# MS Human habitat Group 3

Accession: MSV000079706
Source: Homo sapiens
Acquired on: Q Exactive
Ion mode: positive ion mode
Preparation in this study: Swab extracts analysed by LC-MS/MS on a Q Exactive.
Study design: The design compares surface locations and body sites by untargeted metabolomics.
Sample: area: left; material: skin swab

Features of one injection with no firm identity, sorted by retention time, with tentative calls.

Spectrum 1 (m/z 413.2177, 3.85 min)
peak(81.0704, 37)(C6H9+) peak(87.0446, 100)(C4H7O2+) peak(89.0602, 88)(C4H9O2+) peak(95.0860, 36)(C7H11+) peak(123.0806, 56)(C8H11O+) peak(125.0963, 42)(C8H13O+)
peak(131.0703, 35)(C6H11O3+) peak(133.0860, 42) peak(227.1272, 52)(C12H19O4+ loss of C9H14O4) peak(413.2169, 30)(C21H33O8+ precursor)
Annotation: Best ion formula, uncertain: C21H33O8+. Another ion of the same compound would help confirm this. (p = 0.51)

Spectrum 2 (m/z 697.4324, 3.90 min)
peak(87.0446, 15)(C4H7O2+) peak(89.0602, 39)(C4H9O2+) peak(101.0600, 5)(C5H9O2+) peak(103.0393, 7)(C4H7O3+) peak(117.0911, 5)(C6H13O2+) peak(133.0860, 25)
peak(143.1179, 4) peak(177.1122, 7) peak(184.0733, 5)(C9H12O4+•) peak(697.4364, 100)(C32H66NaO14+ precursor)
Annotation: Best ion formula, uncertain: C32H66NaO14+. Another ion of the same compound would help confirm this. (p = 0.51)

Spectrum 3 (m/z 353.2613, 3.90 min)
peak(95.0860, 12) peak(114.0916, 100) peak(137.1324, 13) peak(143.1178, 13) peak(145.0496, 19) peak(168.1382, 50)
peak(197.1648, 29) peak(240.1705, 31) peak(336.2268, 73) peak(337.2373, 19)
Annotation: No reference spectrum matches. Formula: undetermined. By mass alone: 143.1178 C7H15N2O+, 137.1324 C10H17+, 114.0916 C6H12NO+, 95.0860 C7H11+.

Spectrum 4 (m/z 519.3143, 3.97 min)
peak(89.0602, 3) peak(133.0859, 2) peak(227.1273, 2) peak(371.2392, 1) peak(389.2488, 2) peak(429.2822, 4)(C21H42NaO7+ loss of C3H6O3)
peak(447.2925, 71)(C21H44NaO8+ loss of C3H4O2) peak(448.2956, 22) peak(449.2985, 2) peak(519.3139, 100)(C24H48NaO10+ precursor)
Annotation: Ion C24H48NaO10+, likely [M+Na]+ of C24H48O10; structure open. (p = 0.83).
Structure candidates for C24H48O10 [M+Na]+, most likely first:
  CC(O)COC(C)COC(C)COC(C)COC(C)COC(C)COC(C)COCCC(=O)O (0.22)
  CC(O)COC(C)COC(C)COC(C)COC(C)COC(C)COC(C)COC(C)C(=O)O (in silico) (0.04)
  CCCCCCCOCCOCCOCCOCCOCCOCCOCCOCCC(=O)O (0.03)
  CC(CO)OCC(C)OCC(C)OCC(C)OCC(C)OCC(C)OCC(C)OCCC(=O)O (in silico) (0.03)
  something else (0.68)

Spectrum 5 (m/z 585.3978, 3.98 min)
peak(87.0446, 30)(C4H7O2+) peak(89.0602, 100)(C4H9O2+) peak(101.0601, 18)(C5H9O2+) peak(115.0755, 15)(C6H11O2+) peak(117.0912, 64)(C6H13O2+) peak(131.0703, 25)(C6H11O3+)
peak(133.0860, 58) peak(175.1327, 26)(C9H19O3+) peak(177.1122, 19) peak(202.1072, 64)
Annotation: Best ion formula, uncertain: C30H58NaO9+. The call may need more than this one scan. (p = 0.63).
Structure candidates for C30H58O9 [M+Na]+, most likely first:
  CCCCCCCCCCCCCCCCCC(=O)OCCOCCOCCOCCOCCOCC(=O)O (0.35)
  something else (0.65)

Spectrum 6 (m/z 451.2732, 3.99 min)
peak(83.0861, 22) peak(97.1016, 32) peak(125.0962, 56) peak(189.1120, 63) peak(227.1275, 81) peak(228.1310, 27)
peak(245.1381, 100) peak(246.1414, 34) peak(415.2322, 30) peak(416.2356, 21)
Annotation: Best ion formula, uncertain: C21H40NO9+.

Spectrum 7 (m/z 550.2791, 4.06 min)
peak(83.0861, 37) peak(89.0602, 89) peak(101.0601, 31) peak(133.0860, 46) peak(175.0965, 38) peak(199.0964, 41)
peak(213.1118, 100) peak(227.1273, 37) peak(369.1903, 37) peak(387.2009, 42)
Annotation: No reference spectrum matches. Formula candidates: C25H45NO10P+ (93% of fragment height). By mass alone: 101.0601 C5H9O2+, 89.0602 C4H9O2+, 83.0861 C6H11+.

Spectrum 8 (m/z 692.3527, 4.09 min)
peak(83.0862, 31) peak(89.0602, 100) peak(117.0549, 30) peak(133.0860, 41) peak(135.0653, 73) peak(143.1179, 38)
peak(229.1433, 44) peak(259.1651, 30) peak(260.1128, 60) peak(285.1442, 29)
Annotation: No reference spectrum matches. Formula: undetermined. By mass alone: 143.1179 C7H15N2O+, 117.0549 C5H9O3+, 89.0602 C4H9O2+, 83.0862 C6H11+.

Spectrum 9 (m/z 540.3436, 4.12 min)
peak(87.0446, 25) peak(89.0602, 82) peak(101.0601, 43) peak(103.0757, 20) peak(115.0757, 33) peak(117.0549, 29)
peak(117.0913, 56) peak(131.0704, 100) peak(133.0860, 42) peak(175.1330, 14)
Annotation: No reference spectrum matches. Formula: undetermined. By mass alone: 131.0704 C6H11O3+, 117.0913 C6H13O2+, 117.0549 C5H9O3+, 115.0757 C6H11O2+, 103.0757 C5H11O2+, 101.0601 C5H9O2+, 89.0602 C4H9O2+, 87.0446 C4H7O2+.

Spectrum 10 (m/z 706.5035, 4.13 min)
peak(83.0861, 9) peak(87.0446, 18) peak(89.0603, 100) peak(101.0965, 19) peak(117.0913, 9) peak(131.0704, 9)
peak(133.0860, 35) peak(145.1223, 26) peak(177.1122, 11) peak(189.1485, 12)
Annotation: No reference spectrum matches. Formula: undetermined. By mass alone: 145.1223 C8H17O2+, 131.0704 C6H11O3+, 117.0913 C6H13O2+, 101.0965 C6H13O+, 89.0603 C4H9O2+, 87.0446 C4H7O2+, 83.0861 C6H11+.

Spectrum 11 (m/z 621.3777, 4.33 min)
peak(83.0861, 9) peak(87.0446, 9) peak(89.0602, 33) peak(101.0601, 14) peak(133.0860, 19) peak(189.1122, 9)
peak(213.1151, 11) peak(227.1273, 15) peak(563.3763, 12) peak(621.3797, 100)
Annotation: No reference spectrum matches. Formula: undetermined. By mass alone: 101.0601 C5H9O2+, 89.0602 C4H9O2+, 87.0446 C4H7O2+, 83.0861 C6H11+.

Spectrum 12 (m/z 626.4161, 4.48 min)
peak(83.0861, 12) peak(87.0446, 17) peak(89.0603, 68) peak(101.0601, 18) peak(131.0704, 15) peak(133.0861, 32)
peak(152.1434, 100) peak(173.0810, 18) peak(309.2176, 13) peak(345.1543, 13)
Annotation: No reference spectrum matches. Formula: undetermined. By mass alone: 152.1434 C10H18N+, 131.0704 C6H11O3+, 101.0601 C5H9O2+, 89.0603 C4H9O2+, 87.0446 C4H7O2+, 83.0861 C6H11+.

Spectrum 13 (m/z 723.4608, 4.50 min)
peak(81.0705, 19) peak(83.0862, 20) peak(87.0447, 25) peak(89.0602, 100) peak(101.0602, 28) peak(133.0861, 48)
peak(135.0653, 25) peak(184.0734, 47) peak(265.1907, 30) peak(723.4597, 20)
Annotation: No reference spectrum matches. Formula: undetermined. By mass alone: 101.0602 C5H9O2+, 89.0602 C4H9O2+, 87.0447 C4H7O2+, 83.0862 C6H11+, 81.0705 C6H9+.

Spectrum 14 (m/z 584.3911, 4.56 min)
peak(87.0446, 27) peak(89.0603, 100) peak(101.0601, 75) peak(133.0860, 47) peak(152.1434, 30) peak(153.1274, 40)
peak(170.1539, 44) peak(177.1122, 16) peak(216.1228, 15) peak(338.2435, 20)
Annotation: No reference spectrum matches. Formula candidates: C30H54N3O8+ (100% of fragment height). If right, neutral C30H53N3O8, [M+H]+. If C30H54N3O8+: assigned ions: 338.2435 C18H32N3O3+, 216.1228 C10H18NO4+, 170.1539 C10H20NO+, 153.1274 C10H17O+, 152.1434 C10H18N+, 101.0601 C5H9O2+, 87.0446 C4H7O2+.

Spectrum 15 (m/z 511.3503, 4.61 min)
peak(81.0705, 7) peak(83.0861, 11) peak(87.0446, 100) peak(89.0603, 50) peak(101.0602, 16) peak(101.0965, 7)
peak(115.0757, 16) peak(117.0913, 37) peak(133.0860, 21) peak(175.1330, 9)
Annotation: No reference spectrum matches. Formula candidates: C24H52N2O7P+ (97% of fragment height). By mass alone: 117.0913 C6H13O2+, 115.0757 C6H11O2+, 101.0965 C6H13O+, 101.0602 C5H9O2+, 89.0603 C4H9O2+, 87.0446 C4H7O2+, 83.0861 C6H11+, 81.0705 C6H9+.

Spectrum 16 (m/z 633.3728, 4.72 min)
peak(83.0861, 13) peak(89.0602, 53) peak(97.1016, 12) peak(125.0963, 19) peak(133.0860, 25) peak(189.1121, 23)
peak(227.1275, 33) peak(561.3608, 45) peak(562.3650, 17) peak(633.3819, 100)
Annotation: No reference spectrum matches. Formula: undetermined. By mass alone: 125.0963 C8H13O+, 97.1016 C7H13+, 89.0602 C4H9O2+, 83.0861 C6H11+.

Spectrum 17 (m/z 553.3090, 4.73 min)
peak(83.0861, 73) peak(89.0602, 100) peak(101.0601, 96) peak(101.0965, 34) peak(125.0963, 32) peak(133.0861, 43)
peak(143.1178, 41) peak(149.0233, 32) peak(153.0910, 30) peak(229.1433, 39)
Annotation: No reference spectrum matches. Formula: undetermined. By mass alone: 143.1178 C7H15N2O+, 125.0963 C8H13O+, 101.0965 C6H13O+, 101.0601 C5H9O2+, 89.0602 C4H9O2+, 83.0861 C6H11+.

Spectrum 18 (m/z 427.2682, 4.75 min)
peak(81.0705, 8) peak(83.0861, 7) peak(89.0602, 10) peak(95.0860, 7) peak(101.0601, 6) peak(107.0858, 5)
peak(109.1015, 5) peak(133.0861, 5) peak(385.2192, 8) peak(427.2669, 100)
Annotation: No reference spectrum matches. Formula: undetermined. By mass alone: 109.1015 C8H13+, 107.0858 C8H11+, 101.0601 C5H9O2+, 95.0860 C7H11+, 89.0602 C4H9O2+, 83.0861 C6H11+, 81.0705 C6H9+.

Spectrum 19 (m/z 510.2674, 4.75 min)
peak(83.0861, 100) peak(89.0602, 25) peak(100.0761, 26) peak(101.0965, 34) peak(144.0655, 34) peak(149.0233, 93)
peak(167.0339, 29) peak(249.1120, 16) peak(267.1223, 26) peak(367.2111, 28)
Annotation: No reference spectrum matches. Formula candidates: C24H41NNaO9+ (91% of fragment height). By mass alone: 144.0655 C6H10NO3+, 101.0965 C6H13O+, 100.0761 C5H10NO+, 89.0602 C4H9O2+, 83.0861 C6H11+.

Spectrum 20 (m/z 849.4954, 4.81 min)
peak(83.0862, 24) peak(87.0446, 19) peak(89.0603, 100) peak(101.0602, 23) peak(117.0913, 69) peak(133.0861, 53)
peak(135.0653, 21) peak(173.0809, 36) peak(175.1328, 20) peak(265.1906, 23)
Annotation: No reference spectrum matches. Formula: undetermined. By mass alone: 135.0653 C5H11O4+, 117.0913 C6H13O2+, 101.0602 C5H9O2+, 89.0603 C4H9O2+, 87.0446 C4H7O2+, 83.0862 C6H11+.

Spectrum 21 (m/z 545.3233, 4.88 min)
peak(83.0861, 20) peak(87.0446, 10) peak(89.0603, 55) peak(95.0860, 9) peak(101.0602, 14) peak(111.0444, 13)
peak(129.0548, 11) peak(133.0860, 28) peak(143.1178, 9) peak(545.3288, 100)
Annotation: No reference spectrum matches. Formula candidates: C30H45N2O7+ (92% of fragment height). By mass alone: 129.0548 C6H9O3+, 111.0444 C6H7O2+, 101.0602 C5H9O2+, 95.0860 C7H11+, 89.0603 C4H9O2+, 87.0446 C4H7O2+, 83.0861 C6H11+.

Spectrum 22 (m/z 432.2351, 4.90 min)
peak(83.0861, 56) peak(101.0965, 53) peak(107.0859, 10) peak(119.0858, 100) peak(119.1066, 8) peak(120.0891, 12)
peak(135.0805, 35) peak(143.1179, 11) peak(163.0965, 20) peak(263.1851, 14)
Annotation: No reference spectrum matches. Formula candidates: C19H34N3O8+ (87% of fragment height). By mass alone: 143.1179 C7H15N2O+, 135.0805 C9H11O+, 119.1066 C6H15O2+, 119.0858 C9H11+, 107.0859 C8H11+, 101.0965 C6H13O+, 83.0861 C6H11+.

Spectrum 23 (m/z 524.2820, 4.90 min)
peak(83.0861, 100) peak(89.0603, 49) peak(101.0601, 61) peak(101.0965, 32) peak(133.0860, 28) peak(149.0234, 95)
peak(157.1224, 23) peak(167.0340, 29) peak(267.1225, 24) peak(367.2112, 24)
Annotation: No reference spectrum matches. Formula candidates: C25H43NNaO9+ (100% of fragment height). By mass alone: 157.1224 C9H17O2+, 101.0965 C6H13O+, 101.0601 C5H9O2+, 89.0603 C4H9O2+, 83.0861 C6H11+.

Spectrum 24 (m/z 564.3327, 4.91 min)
peak(83.0862, 100)(C6H11+) peak(89.0603, 62) peak(101.0602, 41)(C5H9O2+) peak(101.0965, 46)(C6H13O+) peak(111.0444, 46)(C6H7O2+) peak(129.0548, 40)(C6H9O3+)
peak(133.0860, 35) peak(147.0653, 24)(C6H11O4+) peak(211.1326, 21)(C12H19O3+) peak(229.1431, 29)(C12H21O4+)
Annotation: Best ion formula, uncertain: C29H51NNaO6S+. The call may need more than this one scan. (p = 0.65)

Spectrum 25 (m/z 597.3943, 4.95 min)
peak(83.0861, 10)(C6H11+) peak(87.0446, 8)(C4H7O2+) peak(89.0602, 21) peak(101.0601, 100)(C5H9O2+) peak(115.0756, 7)(C6H11O2+) peak(117.0912, 11)(C6H13O2+)
peak(125.0962, 6)(C8H13O+) peak(131.0703, 6)(C6H11O3+) peak(133.0861, 10) peak(227.1310, 7)
Annotation: Best ion formula, uncertain: C40H53O4+. The call may need more than this one scan. (p = 0.64)

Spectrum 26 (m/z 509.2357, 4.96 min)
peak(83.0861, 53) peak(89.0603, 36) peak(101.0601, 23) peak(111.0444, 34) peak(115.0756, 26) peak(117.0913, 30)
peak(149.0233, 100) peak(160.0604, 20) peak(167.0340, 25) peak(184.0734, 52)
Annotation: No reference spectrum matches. Formula: undetermined. By mass alone: 117.0913 C6H13O2+, 115.0756 C6H11O2+, 111.0444 C6H7O2+, 101.0601 C5H9O2+, 89.0603 C4H9O2+, 83.0861 C6H11+.

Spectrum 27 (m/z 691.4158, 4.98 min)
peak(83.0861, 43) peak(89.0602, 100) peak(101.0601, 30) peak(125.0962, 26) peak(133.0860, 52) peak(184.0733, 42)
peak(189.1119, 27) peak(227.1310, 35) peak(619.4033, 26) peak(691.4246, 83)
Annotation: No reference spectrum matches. Formula candidates: C37H59N2O10+ (91% of fragment height). By mass alone: 125.0962 C8H13O+, 101.0601 C5H9O2+, 89.0602 C4H9O2+, 83.0861 C6H11+.

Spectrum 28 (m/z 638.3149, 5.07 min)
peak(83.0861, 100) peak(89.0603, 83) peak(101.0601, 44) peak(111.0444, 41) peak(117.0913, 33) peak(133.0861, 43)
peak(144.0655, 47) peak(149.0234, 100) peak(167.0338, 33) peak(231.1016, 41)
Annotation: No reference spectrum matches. Formula candidates: C32H48NO12+ (97% of fragment height). By mass alone: 144.0655 C6H10NO3+, 117.0913 C6H13O2+, 111.0444 C6H7O2+, 101.0601 C5H9O2+, 89.0603 C4H9O2+, 83.0861 C6H11+.

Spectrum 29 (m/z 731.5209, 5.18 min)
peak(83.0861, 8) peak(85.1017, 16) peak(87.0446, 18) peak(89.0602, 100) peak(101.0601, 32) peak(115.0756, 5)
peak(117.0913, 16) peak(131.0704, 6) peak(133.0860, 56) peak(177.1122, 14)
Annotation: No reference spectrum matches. Formula candidates: C40H76O9P+ (91% of fragment height). By mass alone: 131.0704 C6H11O3+, 117.0913 C6H13O2+, 115.0756 C6H11O2+, 101.0601 C5H9O2+, 89.0602 C4H9O2+, 87.0446 C4H7O2+, 85.1017 C6H13+, 83.0861 C6H11+.

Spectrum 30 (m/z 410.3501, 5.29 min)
peak(85.1017, 40)(C6H13+) peak(89.0602, 100) peak(97.1016, 8)(C7H13+) peak(99.1172, 6)(C7H15+) peak(103.0393, 7)(C4H7O3+) peak(133.0860, 72)
peak(177.1120, 14) peak(239.1486, 38)(C10H23O6+ loss of C11H25N) peak(393.3206, 39)(C21H45O6+ loss of NH3) peak(394.3253, 12)
Annotation: Tentatively 2-[2-[2-[2-(2-undecoxyethoxy)ethoxy]ethoxy]ethoxy]ethanol, CCCCCCCCCCCOCCOCCOCCOCCOCCO or a related isomer (C21H44O6, [M+NH4]+). (p = 0.64).
Structure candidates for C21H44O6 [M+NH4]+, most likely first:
  2-[2-[2-[2-(2-undecoxyethoxy)ethoxy]ethoxy]ethoxy]ethanol, CCCCCCCCCCCOCCOCCOCCOCCOCCO (0.64)
  CC(C)CCCCCCCCOCCOCCOCCOCCOCCO (0.05)
  something else (0.31)
